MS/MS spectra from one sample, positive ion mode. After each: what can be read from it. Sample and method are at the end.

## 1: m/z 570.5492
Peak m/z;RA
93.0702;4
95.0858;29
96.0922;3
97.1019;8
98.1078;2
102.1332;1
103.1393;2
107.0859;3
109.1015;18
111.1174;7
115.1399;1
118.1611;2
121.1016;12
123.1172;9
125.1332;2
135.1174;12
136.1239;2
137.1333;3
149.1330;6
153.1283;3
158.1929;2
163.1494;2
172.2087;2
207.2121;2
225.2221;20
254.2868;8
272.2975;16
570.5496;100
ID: Best ion formula, uncertain: C35H72NO4+. A better scan would help confirm this. Observed at 989 s.
Annotated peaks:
  m/z 93.0702 C7H9+
  m/z 95.0858 C7H11+
  m/z 97.1019 C7H13+
  m/z 107.0859 C8H11+
  m/z 109.1015 C8H13+
  m/z 111.1174 C8H15+
  m/z 121.1016 C9H13+
  m/z 123.1172 C9H15+
  m/z 125.1332 C9H17+
  m/z 135.1174 C10H15+
  m/z 137.1333 C10H17+
  m/z 149.1330 C11H17+
  m/z 153.1283 C10H17O+
  m/z 163.1494 C12H19+
  m/z 207.2121 C15H27+
  m/z 225.2221 C15H29O+
  m/z 570.5496 precursor

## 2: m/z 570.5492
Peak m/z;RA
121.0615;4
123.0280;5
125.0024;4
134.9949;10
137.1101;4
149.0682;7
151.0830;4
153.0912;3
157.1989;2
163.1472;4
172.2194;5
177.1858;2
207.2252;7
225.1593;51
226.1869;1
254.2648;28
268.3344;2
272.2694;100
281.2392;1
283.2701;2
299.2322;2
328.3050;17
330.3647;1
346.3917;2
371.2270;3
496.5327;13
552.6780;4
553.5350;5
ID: Best ion formula, uncertain: C35H72NO4+. A better scan would help confirm this. Observed at 989 s.

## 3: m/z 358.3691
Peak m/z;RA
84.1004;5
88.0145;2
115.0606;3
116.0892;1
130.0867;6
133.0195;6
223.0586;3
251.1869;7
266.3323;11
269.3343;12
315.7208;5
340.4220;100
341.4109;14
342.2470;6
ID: Best ion formula, uncertain: C22H48NO2+. Much of the strong signal is not assigned to this ion. Observed at 991 s.

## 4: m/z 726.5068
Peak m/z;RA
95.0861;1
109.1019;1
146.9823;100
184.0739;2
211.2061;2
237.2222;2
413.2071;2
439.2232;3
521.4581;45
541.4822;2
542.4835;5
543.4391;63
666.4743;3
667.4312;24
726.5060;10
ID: C38H74NNaO8P+; most likely C38H74NO8P as [M+Na]+. No structure assigned. Observed at 991 s.
Annotated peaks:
  m/z 146.9823 C2H5NaO4P+
  m/z 521.4581 C33H61O4+
  m/z 543.4391 C33H60NaO4+
  m/z 726.5060 precursor

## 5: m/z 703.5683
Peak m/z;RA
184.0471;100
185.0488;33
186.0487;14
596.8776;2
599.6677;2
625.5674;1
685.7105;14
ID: Best ion formula, uncertain: C47H75O4+. A better scan would help confirm this. Much of the strong signal is not assigned to this ion. Observed at 992 s.

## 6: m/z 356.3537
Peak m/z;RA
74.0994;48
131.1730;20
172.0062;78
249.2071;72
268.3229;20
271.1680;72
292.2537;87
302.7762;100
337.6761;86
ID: Best ion formula, uncertain: C22H46NO2+. Much of the strong signal is not assigned to this ion. Observed at 993 s.

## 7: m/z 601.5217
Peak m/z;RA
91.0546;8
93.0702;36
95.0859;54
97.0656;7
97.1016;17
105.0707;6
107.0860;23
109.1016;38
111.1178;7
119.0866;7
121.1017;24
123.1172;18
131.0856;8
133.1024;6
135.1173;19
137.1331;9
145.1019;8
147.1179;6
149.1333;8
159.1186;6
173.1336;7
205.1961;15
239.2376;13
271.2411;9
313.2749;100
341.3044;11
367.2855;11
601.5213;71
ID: Best ion formula, uncertain: C39H69O4+. Observed at 993 s.
Annotated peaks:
  m/z 91.0546 C7H7+
  m/z 93.0702 C7H9+
  m/z 95.0859 C7H11+
  m/z 97.0656 C6H9O+
  m/z 97.1016 C7H13+
  m/z 105.0707 C8H9+
  m/z 107.0860 C8H11+
  m/z 109.1016 C8H13+
  m/z 111.1178 C8H15+
  m/z 119.0866 C9H11+
  m/z 121.1017 C9H13+
  m/z 123.1172 C9H15+
  m/z 131.0856 C10H11+
  m/z 133.1024 C10H13+
  m/z 135.1173 C10H15+
  m/z 137.1331 C10H17+
  m/z 145.1019 C11H13+
  m/z 147.1179 C11H15+
  m/z 149.1333 C11H17+
  m/z 173.1336 C13H17+
  m/z 205.1961 C15H25+
  m/z 239.2376 C16H31O+
  m/z 313.2749 C19H37O3+
  m/z 367.2855 C22H39O4+
  m/z 601.5213 precursor

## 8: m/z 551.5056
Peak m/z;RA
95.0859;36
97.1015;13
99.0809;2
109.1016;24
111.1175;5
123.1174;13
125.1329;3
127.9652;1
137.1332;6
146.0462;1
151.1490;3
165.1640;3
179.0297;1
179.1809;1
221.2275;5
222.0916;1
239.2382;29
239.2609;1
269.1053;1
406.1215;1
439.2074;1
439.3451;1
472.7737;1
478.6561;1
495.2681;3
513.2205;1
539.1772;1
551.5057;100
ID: Ion formula C35H67O4+; adduct and structure open. Observed at 994 s.
Annotated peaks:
  m/z 95.0859 C7H11+
  m/z 97.1015 C7H13+
  m/z 99.0809 C6H11O+
  m/z 109.1016 C8H13+
  m/z 111.1175 C8H15+
  m/z 123.1174 C9H15+
  m/z 125.1329 C9H17+
  m/z 137.1332 C10H17+
  m/z 151.1490 C11H19+
  m/z 165.1640 C12H21+
  m/z 221.2275 C16H29+
  m/z 239.2382 C16H31O+
  m/z 551.5057 precursor

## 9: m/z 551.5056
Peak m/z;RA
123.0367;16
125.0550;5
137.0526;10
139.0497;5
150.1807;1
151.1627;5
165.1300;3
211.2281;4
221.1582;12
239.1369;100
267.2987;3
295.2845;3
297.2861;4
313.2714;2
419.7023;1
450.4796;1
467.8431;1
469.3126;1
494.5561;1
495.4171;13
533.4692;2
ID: Ion formula C35H67O4+; adduct and structure open. A better scan would help confirm this. Much of the strong signal is not assigned to this ion. Observed at 994 s.

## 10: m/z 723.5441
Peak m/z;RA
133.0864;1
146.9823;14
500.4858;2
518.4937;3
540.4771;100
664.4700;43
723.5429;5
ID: Tentatively the lipid SM 34:2;O2 (C39H77N2O6P, [M+Na]+). Observed at 996 s.
Annotated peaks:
  m/z 146.9823 C2H5NaO4P+
  m/z 540.4771 C34H63NNaO2+
  m/z 664.4700 C36H68NNaO6P+
  m/z 723.5429 precursor

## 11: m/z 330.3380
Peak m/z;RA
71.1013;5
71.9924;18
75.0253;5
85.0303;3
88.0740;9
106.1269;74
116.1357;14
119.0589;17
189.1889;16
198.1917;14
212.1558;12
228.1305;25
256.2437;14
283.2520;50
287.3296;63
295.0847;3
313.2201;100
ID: Best ion formula, uncertain: C20H44NO2+. Much of the strong signal is not assigned to this ion. Observed at 998 s.

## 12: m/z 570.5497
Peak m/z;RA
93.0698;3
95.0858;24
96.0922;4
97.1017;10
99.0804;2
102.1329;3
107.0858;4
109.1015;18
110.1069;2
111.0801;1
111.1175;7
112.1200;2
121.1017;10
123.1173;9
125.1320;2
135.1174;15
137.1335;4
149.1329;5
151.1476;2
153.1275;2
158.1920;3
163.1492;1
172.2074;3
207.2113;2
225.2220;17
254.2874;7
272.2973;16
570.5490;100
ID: Best ion formula, uncertain: C35H72NO4+. A better scan would help confirm this. Observed at 999 s.
Annotated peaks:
  m/z 93.0698 C7H9+
  m/z 95.0858 C7H11+
  m/z 97.1017 C7H13+
  m/z 99.0804 C6H11O+
  m/z 107.0858 C8H11+
  m/z 109.1015 C8H13+
  m/z 111.0801 C7H11O+
  m/z 111.1175 C8H15+
  m/z 121.1017 C9H13+
  m/z 123.1173 C9H15+
  m/z 125.1320 C9H17+
  m/z 135.1174 C10H15+
  m/z 137.1335 C10H17+
  m/z 149.1329 C11H17+
  m/z 153.1275 C10H17O+
  m/z 163.1492 C12H19+
  m/z 172.2074 C11H26N+
  m/z 207.2113 C15H27+
  m/z 225.2220 C15H29O+
  m/z 570.5490 precursor

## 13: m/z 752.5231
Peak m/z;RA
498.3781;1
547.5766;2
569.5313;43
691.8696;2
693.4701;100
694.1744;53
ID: Best ion formula, uncertain: C40H76NNaO8P+. A better scan would help confirm this. Observed at 1001 s.

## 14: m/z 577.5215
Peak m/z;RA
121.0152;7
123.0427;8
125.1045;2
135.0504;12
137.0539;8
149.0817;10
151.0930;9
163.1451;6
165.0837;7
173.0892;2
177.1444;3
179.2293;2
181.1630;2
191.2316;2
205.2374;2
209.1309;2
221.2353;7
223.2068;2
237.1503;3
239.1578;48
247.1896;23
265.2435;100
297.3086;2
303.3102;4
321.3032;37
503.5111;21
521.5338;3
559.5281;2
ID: Ion formula C37H69O4+; adduct and structure open. A better scan would help confirm this. Much of the strong signal is not assigned to this ion. Observed at 1001 s.

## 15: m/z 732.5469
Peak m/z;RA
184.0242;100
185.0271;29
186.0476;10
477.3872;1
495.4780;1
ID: Candidate ion formulas, none certain: C40H80NO6P2+ (score 0.37, explains 100%). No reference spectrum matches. Observed at 1003 s.

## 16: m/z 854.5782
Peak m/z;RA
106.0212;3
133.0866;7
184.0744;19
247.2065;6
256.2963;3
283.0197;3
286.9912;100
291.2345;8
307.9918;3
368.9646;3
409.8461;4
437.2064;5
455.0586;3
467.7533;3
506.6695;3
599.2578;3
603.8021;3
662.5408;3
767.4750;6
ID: Best ion formula, uncertain: C43H85NO13P+. A better scan would help confirm this. Observed at 1004 s.

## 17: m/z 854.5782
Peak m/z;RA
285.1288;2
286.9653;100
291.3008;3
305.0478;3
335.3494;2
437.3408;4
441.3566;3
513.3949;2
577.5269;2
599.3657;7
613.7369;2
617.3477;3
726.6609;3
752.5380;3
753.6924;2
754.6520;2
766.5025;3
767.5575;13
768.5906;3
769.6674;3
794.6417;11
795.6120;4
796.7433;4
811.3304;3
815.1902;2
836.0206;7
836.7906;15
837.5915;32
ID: Best ion formula, uncertain: C43H85NO13P+. Observed at 1005 s.

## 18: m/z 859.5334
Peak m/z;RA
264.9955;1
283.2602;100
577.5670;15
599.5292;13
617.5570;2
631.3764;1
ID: Best ion formula, uncertain: C43H81NaO13P+. A better scan would help confirm this. Much of the strong signal is not assigned to this ion. Observed at 1006 s.

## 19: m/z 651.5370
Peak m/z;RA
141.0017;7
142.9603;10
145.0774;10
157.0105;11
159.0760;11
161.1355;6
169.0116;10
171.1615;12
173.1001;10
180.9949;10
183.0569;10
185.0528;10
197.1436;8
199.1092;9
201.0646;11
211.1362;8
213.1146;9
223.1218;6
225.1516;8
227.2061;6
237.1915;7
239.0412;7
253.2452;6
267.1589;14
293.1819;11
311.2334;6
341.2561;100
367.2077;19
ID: Ion formula C43H71O4+; adduct and structure open. A better scan would help confirm this. Much of the strong signal is not assigned to this ion. Observed at 1006 s.

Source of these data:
Organism or sample type: Homo sapiens
Acquired on: LTQ Orbitrap Velos
Treatment: viral protein S plasmid
Material: cells
Strain: HEK293T
Time: 48 h
Dataset: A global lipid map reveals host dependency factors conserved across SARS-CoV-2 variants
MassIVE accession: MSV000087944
